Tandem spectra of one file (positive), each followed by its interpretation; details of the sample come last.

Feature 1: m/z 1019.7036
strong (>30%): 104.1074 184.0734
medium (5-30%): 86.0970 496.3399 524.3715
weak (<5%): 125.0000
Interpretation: Low-mass fragments fit 104.1074 C5H14NO+, 86.0970 C5H12N+. Elutes at 5.4 min.

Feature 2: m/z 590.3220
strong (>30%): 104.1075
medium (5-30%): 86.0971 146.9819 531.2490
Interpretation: Tentatively the lipid LPC 22:6 (C30H50NO7P, [M+Na]+). Elutes at 5.2 min.
Peak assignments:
- 86.0971 = C5H12N+
- 104.1075 = C5H14NO+
- 146.9819 = C2H5NaO4P+
- 531.2490 = C27H41NaO7P+ loss of C3H9N

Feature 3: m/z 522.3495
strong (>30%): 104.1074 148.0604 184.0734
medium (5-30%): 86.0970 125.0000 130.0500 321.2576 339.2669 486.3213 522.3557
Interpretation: Low-mass fragments fit 130.0500 C5H8NO3+, 104.1074 C5H14NO+, 86.0970 C5H12N+. Elutes at 4.3 min.

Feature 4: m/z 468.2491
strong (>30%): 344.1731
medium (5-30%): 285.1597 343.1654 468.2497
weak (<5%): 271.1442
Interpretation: Candidate ion formulas, none certain: C26H34N3O5+ (100% of fragment height). Top candidate: [M+H]+ of C26H33N3O5. Under C26H34N3O5+: assigned ions: 343.1654 C19H23N2O4+, 285.1597 C17H21N2O2+. Elutes at 3.0 min.

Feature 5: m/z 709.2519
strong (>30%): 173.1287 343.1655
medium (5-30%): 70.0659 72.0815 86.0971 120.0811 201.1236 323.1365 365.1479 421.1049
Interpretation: Low-mass fragments fit 173.1287 C8H17N2O2+, 120.0811 C8H10N+, 86.0971 C5H12N+, 72.0815 C4H10N+, 70.0659 C4H8N+. Elutes at 2.7 min.

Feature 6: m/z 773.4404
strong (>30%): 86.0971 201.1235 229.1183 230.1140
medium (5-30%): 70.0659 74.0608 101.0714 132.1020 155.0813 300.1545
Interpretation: Low-mass fragments fit 132.1020 C6H14NO2+, 101.0714 C4H9N2O+, 86.0971 C5H12N+, 74.0608 C3H8NO+. Elutes at 2.8 min.

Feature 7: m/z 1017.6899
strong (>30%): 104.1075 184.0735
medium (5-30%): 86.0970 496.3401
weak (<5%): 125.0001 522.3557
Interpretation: Low-mass fragments fit 104.1075 C5H14NO+, 86.0970 C5H12N+. Elutes at 5.5 min.

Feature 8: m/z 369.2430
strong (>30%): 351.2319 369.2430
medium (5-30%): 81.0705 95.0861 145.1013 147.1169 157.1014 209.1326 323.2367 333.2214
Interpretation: Precursor loses H2O to 351.2319, 2 H2O to 333.2214, CH2O2 to 323.2367. Low-mass fragments fit 157.1014 C12H13+, 147.1169 C11H15+, 145.1013 C11H13+, 95.0861 C7H11+, 81.0705 C6H9+. Elutes at 3.5 min.

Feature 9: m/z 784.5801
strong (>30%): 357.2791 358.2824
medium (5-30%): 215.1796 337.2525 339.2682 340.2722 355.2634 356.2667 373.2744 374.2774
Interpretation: Tentative composition C40H82NO13+. The call may need more than this one scan. Elutes at 4.9 min.
Peak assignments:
- 215.1796 = C16H23+
- 337.2525 = C24H33O+
- 339.2682 = C24H35O+
- 355.2634 = C24H35O2+
- 357.2791 = C24H37O2+
- 373.2744 = C24H37O3+
Ranked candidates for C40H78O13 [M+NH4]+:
- 11% CCCCCCCCC=CCCCCCCCC(=O)OCCOCCOCCOCCOCCOCCOCCOCCOCCOCCOCCO (in silico)
- 89% something else

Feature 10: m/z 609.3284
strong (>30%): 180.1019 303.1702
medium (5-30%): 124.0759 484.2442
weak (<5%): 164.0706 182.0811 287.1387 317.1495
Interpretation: Ion C33H45N4O7+, likely [M+H]+ of C33H44N4O7; structure open. Likely class: Tetrapyrroles and derivatives. Elutes at 3.6 min.
Peak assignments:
- 124.0759 = C7H10NO+
- 164.0706 = C9H10NO2+
- 180.1019 = C10H14NO2+
- 182.0811 = C9H12NO3+
- 303.1702 = C17H23N2O3+
- 484.2442 = C26H34N3O6+
Ranked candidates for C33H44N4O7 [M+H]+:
- 30% CCC1=C(C)C(Cc2[nH]c(Cc3[nH]c(CC4NC(=O)C(C)=C4CCO)c(C)c3CCC(=O)O)c(CCC(=O)O)c2C)NC1=O
- 4% CC=C1C(=O)NC(Cc2[nH]c(Cc3[nH]c(=CC4NC(=O)C(C)C4CC)c(=CO)c3CCC(=O)O)c(CCC(=O)O)c2C)C1C
- 4% CCC1C(=O)NC(Cc2[nH]c(Cc3[nH]c(C=C4NC(=O)C(C)C4CC)c(C)c3CCC(=O)O)c(CCC(=O)O)c2C)C1=CO
- 62% something else

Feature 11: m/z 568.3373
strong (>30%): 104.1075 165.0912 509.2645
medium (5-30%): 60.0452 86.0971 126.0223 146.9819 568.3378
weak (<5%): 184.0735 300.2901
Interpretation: Tentatively the lipid LPC 20:3 (C28H52NO7P, [M+Na]+). Elutes at 5.4 min.
Peak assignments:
- 60.0452 = C2H6NO+
- 86.0971 = C5H12N+
- 104.1075 = C5H14NO+
- 146.9819 = C2H5NaO4P+
- 165.0912 = C10H13O2+
- 509.2645 = C25H43NaO7P+ loss of C3H9N
- 568.3378 = C28H52NNaO7P+ (precursor)

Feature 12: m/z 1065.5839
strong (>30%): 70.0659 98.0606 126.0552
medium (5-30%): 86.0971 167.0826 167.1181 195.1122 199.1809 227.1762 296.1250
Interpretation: Low-mass fragments fit 167.1181 C9H15N2O+, 126.0552 C6H8NO2+, 98.0606 C5H8NO+, 86.0971 C5H12N+, 70.0659 C4H8N+. Elutes at 2.6 min.

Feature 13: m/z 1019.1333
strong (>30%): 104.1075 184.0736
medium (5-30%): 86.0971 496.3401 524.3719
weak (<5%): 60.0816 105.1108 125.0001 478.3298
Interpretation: Low-mass fragments fit 104.1075 C5H14NO+, 86.0971 C5H12N+. Elutes at 5.5 min.

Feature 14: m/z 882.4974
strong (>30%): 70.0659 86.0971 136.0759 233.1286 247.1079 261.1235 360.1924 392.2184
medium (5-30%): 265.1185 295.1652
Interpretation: Low-mass fragments fit 136.0759 C8H10NO+, 86.0971 C5H12N+, 70.0659 C4H8N+. Elutes at 3.4 min.

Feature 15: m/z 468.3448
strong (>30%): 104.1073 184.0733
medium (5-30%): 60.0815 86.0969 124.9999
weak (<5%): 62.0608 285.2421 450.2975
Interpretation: Probably LPC O-15:0, C23H50NO6P, as [M+H]+. Elutes at 5.0 min.
Peak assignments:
- 60.0815 = C3H10N+
- 62.0608 = C2H8NO+
- 86.0969 = C5H12N+
- 104.1073 = C5H14NO+
- 124.9999 = C2H6O4P+
- 184.0733 = C5H15NO4P+

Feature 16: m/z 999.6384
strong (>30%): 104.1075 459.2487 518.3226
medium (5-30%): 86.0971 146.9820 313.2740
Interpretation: Low-mass fragments fit 104.1075 C5H14NO+, 86.0971 C5H12N+. Elutes at 5.5 min.

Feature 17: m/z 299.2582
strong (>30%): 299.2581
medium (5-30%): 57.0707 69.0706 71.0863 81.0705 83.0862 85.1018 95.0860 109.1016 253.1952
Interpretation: Tentatively the lipid MG 15:0 (C18H36O4, [M+H-H2O]+). Elutes at 5.0 min.
Peak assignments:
- 57.0707 = C4H9+
- 69.0706 = C5H9+
- 71.0863 = C5H11+
- 81.0705 = C6H9+
- 83.0862 = C6H11+
- 85.1018 = C6H13+
- 95.0860 = C7H11+
- 109.1016 = C8H13+
- 299.2581 = C18H35O3+ (precursor)

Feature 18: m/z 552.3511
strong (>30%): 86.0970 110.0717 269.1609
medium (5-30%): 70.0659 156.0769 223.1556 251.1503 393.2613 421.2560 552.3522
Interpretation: Tentative composition C26H46N7O6+. Elutes at 2.5 min.
Peak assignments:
- 70.0659 = C4H8N+
- 86.0970 = C5H12N+
- 110.0717 = C5H8N3+
- 156.0769 = C6H10N3O2+
- 223.1556 = C11H19N4O+
- 269.1609 = C12H21N4O3+
- 393.2613 = C19H33N6O3+
- 421.2560 = C20H33N6O4+
- 552.3522 = C26H46N7O6+ (precursor)

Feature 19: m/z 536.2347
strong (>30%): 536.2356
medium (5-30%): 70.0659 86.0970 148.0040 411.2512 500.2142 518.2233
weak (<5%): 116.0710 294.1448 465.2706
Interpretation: Precursor loses H2O to 518.2233, 2 H2O to 500.2142. Low-mass fragments fit 116.0710 C5H10NO2+, 86.0970 C5H12N+, 70.0659 C4H8N+. Elutes at 3.0 min.

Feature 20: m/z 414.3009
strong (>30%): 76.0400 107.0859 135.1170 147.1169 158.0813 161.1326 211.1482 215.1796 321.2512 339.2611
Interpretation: Low-mass fragments fit 161.1326 C12H17+, 158.0813 C7H12NO3+, 147.1169 C11H15+, 135.1170 C10H15+, 107.0859 C8H11+, 76.0400 C2H6NO2+. Elutes at 4.4 min.

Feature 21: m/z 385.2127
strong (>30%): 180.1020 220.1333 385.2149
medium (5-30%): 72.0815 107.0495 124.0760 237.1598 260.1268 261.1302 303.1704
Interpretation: Ion formula C22H29N2O4+; adduct and structure open. A better scan would help confirm this. Elutes at 2.7 min.
Peak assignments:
- 72.0815 = C4H10N+
- 107.0495 = C7H7O+
- 124.0760 = C7H10NO+
- 180.1020 = C10H14NO2+
- 220.1333 = C13H18NO2+
- 237.1598 = C13H21N2O2+
- 303.1704 = C17H23N2O3+ loss of C5H6O
- 385.2149 = C22H29N2O4+ (precursor)

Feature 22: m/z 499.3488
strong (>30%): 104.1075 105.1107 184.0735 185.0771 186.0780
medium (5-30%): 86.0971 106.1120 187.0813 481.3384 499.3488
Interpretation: Precursor loses H2O to 481.3384. Low-mass fragments fit 104.1075 C5H14NO+, 86.0971 C5H12N+. Elutes at 5.5 min.

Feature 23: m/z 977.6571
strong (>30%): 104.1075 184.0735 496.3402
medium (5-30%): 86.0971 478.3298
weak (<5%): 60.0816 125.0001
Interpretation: Low-mass fragments fit 104.1075 C5H14NO+, 86.0971 C5H12N+. Elutes at 5.5 min.

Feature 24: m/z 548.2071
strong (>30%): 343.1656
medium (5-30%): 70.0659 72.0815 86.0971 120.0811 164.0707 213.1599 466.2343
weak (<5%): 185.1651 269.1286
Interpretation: Low-mass fragments fit 120.0811 C8H10N+, 86.0971 C5H12N+, 72.0815 C4H10N+, 70.0659 C4H8N+. Candidate ion formulas, none certain: C26H34N3O8S+ (100% of fragment height). Elutes at 2.8 min.

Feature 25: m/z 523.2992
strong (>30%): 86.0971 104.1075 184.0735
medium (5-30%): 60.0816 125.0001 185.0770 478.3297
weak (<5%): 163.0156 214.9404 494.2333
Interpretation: Low-mass fragments fit 104.1075 C5H14NO+, 86.0971 C5H12N+. Candidate ion formulas, none certain: C25H44N2NaO8+ (68% of fragment height). Elutes at 5.5 min.

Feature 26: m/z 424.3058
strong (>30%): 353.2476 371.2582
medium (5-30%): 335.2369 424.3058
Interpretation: [M+NH4]+ of C24H38O5; best candidate, uncertain: 3-Dehydrocholic acid, CC(CCC(=O)O)C1CCC2C3C(O)CC4CC(=O)CCC4(C)C3CC(O)C12C. Likely class: Steroids and steroid derivatives. Elutes at 3.6 min.
Peak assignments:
- 335.2369 = C24H31O+ loss of H11NO4
- 353.2476 = C24H33O2+ loss of H9NO3
- 371.2582 = C24H35O3+ loss of 2 H2O + NH3
- 424.3058 = C24H42NO5+ (precursor)
Ranked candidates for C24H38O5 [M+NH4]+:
- 68% 3-Dehydrocholic acid, CC(CCC(=O)O)C1CCC2C3C(O)CC4CC(=O)CCC4(C)C3CC(O)C12C
- 32% something else

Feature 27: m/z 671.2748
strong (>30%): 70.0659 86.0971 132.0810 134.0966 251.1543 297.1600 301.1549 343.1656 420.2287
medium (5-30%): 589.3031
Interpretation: Low-mass fragments fit 134.0966 C9H12N+, 132.0810 C9H10N+, 86.0971 C5H12N+, 70.0659 C4H8N+. Elutes at 2.9 min.

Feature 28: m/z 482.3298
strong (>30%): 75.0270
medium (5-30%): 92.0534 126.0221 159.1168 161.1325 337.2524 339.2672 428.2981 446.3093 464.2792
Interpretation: [M+H]+ of C27H47NO4S; best candidate, uncertain: CSCCNC(=O)CCC(C)C1CCC2C3C(O)C(O)C4CC(O)CCC4(C)C3CCC12C. Likely class: Steroids and steroid derivatives. Elutes at 4.0 min.
Peak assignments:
- 75.0270 = C3H7S+
- 92.0534 = C3H10NS+
- 126.0221 = C2H8NO3S+
- 159.1168 = C12H15+
- 161.1325 = C12H17+
- 337.2524 = C24H33O+
- 428.2981 = C27H42NOS+ loss of 3 H2O
- 446.3093 = C27H44NO2S+ loss of 2 H2O
Ranked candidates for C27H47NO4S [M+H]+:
- 54% CSCCNC(=O)CCC(C)C1CCC2C3C(O)C(O)C4CC(O)CCC4(C)C3CCC12C
- 17% CSCCNC(=O)CCC(C)C1CCC2C3C(O)CC4CC(O)CCC4(C)C3CC(O)C12C
- 29% something else

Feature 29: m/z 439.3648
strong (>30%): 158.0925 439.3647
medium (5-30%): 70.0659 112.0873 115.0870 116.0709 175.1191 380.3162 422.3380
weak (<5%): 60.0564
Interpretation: Tentatively the lipid FA 18:1 amide of arginine (C24H46N4O3, [M+H]+). Elutes at 5.1 min.
Peak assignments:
- 70.0659 = C4H8N+
- 112.0873 = C5H10N3+
- 115.0870 = C5H11N2O+
- 116.0709 = C5H10NO2+
- 158.0925 = C6H12N3O2+
- 175.1191 = C6H15N4O2+
- 380.3162 = C23H42NO3+ loss of CH5N3
- 422.3380 = C24H44N3O3+ loss of NH3
- 439.3647 = C24H47N4O3+ (precursor)

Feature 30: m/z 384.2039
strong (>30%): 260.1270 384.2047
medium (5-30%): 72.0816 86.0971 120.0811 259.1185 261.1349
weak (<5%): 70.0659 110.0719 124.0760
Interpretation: Low-mass fragments fit 120.0811 C8H10N+, 86.0971 C5H12N+, 72.0816 C4H10N+. Elutes at 2.7 min.

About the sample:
Organism or sample type: Mus musculus
Mass spectrometer: Q Exactive
Genotype: ApoE knockout
Material: feces
Treatment: no spike-in
Project: ApoE KO additional experiments with bile acids
Keywords: Fecal, Mice, Bile acids
Accession: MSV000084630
